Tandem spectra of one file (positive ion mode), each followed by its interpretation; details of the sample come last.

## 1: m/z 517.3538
139.112:100[C9H15O+] 517.358:29[C31H49O6+ (precursor)] 121.102:28 123.117:25 333.242:20[C21H33O3+] 157.120:17 273.218:14 133.100:14 163.113:13[C11H15O+] 145.102:12[C11H13+] 95.087:12[C7H11+] 167.107:11[C10H15O2+] 483.342:11 135.114:11
Interpretation: Tentative composition C31H49O6+. Elutes at 10.6 min.

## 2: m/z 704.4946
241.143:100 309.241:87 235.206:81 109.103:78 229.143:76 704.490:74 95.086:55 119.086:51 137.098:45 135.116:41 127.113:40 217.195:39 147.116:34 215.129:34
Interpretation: Low-mass fragments fit 127.113 C8H15O+, 119.086 C9H11+, 95.086 C7H11+. Elutes at 10.7 min.

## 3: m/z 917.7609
441.373:100[C30H49O2+] 423.362:45[C30H47O+] 442.375:20 205.195:15[C15H25+] 165.127:14[C11H17O+] 207.136:14 149.132:11 459.382:9[C30H51O3+] 147.117:9 424.365:8 219.211:8[C16H27+] 299.238:8[C21H31O+] 209.154:8[C13H21O2+] 163.150:8
Interpretation: Tentative composition C60H101O6+. Elutes at 10.7 min.

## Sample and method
Source given for the study: eudicotyledons
Acquired on: Maxis II q-TOF
Preparation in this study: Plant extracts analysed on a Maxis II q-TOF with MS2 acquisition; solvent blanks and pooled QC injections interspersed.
Data set: Various plant parts
Accession: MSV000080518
